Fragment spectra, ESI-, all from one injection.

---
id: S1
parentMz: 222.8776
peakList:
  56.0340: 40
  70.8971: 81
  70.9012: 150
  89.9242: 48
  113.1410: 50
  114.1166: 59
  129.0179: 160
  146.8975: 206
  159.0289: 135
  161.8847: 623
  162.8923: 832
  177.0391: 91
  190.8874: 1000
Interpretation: Reads as inorganic or metal-containing ion. RT = 685 s Energy setting: 21.5.

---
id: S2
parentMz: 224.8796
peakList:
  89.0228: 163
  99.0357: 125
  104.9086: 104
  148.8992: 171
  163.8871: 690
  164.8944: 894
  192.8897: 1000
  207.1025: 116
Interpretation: Reads as inorganic or metal-containing ion. The spectrum may be mixed. RT = 686 s Energy setting: 21.5.

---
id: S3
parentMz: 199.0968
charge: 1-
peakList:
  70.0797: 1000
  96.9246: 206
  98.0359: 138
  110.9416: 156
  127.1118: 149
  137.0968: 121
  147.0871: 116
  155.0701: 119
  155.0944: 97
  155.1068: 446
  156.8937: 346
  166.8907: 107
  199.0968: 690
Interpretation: Precursor loses CO2 to 155.1068. No formula scored well. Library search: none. RT = 687 s Energy setting: 21.5.

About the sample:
Source: Solanum lycopersicum
MS platform: Thermo Q Exactive Plus Orbitrap
Study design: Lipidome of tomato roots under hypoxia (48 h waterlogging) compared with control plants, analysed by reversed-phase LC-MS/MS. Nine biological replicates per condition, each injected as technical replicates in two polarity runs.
Treatment: hypoxia (48 h waterlogging)
Extract: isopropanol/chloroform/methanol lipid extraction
Method: C30 reversed phase, negative mode
Strain: Moneymaker
Material: roots
Study: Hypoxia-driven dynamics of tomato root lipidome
